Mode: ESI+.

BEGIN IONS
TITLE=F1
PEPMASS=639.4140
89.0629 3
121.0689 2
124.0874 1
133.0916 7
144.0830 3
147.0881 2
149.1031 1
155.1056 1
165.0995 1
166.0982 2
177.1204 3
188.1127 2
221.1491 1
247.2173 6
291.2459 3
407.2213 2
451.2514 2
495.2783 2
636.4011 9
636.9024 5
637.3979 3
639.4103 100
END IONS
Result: Tentative composition C33H60NaO10+. This scan alone may not settle the call. It comes off at 7.0 min.

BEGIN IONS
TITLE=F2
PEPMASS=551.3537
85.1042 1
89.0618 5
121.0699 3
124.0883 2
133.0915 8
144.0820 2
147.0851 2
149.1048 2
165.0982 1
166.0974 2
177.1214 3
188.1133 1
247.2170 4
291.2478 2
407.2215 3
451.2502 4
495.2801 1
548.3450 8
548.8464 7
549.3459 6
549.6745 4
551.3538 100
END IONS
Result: Tentative composition C29H52NaO8+. This ion alone may not settle the call. It comes off at 7.0 min.

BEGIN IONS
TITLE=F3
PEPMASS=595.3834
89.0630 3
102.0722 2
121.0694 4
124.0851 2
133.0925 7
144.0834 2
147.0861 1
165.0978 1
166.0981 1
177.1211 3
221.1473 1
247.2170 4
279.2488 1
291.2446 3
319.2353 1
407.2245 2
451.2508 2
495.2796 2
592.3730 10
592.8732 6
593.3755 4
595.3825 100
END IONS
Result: Tentative composition C31H56NaO9+. This scan alone may not settle the call. It comes off at 7.0 min.

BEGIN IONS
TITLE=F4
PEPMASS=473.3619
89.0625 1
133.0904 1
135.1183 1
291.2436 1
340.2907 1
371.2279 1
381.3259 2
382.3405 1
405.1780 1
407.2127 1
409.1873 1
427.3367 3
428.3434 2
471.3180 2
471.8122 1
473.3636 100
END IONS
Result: Tentative composition C30H49O4+. This scan alone may not settle the call. It comes off at 7.1 min.

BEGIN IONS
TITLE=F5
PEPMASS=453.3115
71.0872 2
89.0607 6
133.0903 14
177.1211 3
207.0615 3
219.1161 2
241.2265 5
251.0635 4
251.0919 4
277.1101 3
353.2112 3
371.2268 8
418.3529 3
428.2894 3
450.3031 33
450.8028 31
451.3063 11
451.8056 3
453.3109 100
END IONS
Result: Small ions: 89.0607 C4H9O2+, 71.0872 C5H11+. Possible markers: 89.0607 (polyethylene glycol unit). It comes off at 7.1 min.

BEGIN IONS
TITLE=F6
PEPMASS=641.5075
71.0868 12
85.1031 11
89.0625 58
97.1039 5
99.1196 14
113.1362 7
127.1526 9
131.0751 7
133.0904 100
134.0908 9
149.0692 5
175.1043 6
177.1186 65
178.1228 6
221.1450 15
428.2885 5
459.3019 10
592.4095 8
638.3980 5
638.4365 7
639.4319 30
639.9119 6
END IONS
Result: Small ions: 85.1031 C6H13+, 71.0868 C5H11+. It comes off at 7.3 min.

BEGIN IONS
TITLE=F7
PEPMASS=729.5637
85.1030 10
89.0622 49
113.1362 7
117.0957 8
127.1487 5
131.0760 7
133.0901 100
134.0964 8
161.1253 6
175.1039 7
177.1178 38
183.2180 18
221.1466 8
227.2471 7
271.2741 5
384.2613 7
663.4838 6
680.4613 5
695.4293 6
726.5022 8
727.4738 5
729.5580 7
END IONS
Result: Small ions: 127.1487 C9H19+, 85.1030 C6H13+. It comes off at 7.4 min.

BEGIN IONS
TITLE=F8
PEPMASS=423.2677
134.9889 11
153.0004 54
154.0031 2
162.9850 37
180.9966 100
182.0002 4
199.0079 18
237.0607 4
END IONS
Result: Candidate ion formulas, none certain: C23H39N2O3S+ (score 0.18, explains 86%). It comes off at 7.5 min.

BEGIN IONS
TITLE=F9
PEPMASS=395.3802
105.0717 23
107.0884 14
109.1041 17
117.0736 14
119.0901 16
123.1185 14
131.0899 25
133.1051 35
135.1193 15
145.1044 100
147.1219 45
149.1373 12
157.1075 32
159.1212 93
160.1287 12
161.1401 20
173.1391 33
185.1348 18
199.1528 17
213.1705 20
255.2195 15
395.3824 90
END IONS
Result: Small ions: 161.1401 C6H17N4O+, 123.1185 C9H15+. It comes off at 7.7 min.

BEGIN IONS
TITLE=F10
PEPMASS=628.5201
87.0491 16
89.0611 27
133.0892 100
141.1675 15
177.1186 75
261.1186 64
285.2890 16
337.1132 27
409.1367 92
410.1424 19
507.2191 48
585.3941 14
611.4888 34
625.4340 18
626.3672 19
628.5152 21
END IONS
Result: Losses from the precursor: NH3 to 611.4888. Small ions: 89.0611 C4H9O2+. Possible markers: 89.0611 (polyethylene glycol unit). It comes off at 7.8 min.

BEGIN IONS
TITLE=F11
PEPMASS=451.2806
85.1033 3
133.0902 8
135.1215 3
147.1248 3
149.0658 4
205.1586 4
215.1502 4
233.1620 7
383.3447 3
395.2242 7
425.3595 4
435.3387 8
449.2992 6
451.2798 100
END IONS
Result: Ion formula C27H40NaO4+; adduct and structure open. This ion alone may not settle the call. It comes off at 7.8 min.

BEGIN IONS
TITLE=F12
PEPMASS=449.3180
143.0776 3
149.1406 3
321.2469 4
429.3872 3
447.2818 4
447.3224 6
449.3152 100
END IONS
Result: Tentative composition C29H46KO+. This ion alone may not settle the call. It comes off at 8.0 min.

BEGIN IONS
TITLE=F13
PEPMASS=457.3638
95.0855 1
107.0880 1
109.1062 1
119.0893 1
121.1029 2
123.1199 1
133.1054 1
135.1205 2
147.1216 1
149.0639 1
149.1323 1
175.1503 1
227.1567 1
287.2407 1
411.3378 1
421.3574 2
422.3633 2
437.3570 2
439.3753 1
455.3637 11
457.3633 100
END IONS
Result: Losses from the precursor: HF to 437.3570. Small ions: 121.1029 C9H13+. It comes off at 8.1 min.

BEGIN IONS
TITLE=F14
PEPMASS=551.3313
337.1111 4
338.1129 5
449.2668 15 C29H37O4+
451.2809 9
477.2570 18 C29H34FN2O3+ (loss of C4H10O)
478.2686 7
495.2805 5
549.3250 8
551.3335 100 precursor
END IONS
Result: Tentative composition C33H44FN2O4+. This scan alone may not settle the call. (p = 0.71). It comes off at 8.4 min.
Candidates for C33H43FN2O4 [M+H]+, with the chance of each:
27% Cc1nc2c(cc(C3CCC(C)(C)CC3)n2C)c(-c2cc(F)c3c(c2C)CCCO3)c1C(OC(C)(C)C)C(=O)O
73% other

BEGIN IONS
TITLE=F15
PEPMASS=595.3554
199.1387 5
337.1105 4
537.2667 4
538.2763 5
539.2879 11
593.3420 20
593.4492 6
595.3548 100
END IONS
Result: Tentative composition C33H52N2NaO4S+. This ion alone may not settle the call. It comes off at 8.8 min.

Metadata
Sample origin: Homo sapiens
MS platform: maXis
Study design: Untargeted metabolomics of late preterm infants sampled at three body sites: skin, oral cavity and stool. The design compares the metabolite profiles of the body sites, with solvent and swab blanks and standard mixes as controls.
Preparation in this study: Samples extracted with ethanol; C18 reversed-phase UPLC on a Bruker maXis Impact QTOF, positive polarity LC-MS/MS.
Clinical group: healthy late preterm infant
Material: skin swab
Method: C18 RP-UPLC maXis Impact positive mode
